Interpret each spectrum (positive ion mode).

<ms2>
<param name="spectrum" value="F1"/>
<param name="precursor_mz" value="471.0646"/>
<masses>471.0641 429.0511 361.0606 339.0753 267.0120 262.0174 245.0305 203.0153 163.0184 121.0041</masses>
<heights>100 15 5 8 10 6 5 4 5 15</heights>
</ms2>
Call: Reads as calcium adduct ion (CaC18H23O10S+). It comes off at 3.3 min.

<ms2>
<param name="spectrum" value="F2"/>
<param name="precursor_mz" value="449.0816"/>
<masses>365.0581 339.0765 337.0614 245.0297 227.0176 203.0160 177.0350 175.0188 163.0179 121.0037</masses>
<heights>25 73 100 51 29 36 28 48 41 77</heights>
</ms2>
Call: Formula candidates: C18H22N2NaO6S2+, score 0.10. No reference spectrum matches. It comes off at 3.4 min.

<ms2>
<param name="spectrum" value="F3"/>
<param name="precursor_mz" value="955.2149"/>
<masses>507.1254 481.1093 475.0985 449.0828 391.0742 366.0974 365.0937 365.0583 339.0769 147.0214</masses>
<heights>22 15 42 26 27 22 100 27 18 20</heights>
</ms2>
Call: Best ion formula, uncertain: C42H44NaO24+. It comes off at 3.4 min.

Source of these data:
Source given for the study: Several mushrooms species
Instrument: impact HD
Setting: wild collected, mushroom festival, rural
Material: mushroom fruiting body tissue
Extract: methanol
Study: Mount Pisgah Mushrooms 2019 Samples
Repository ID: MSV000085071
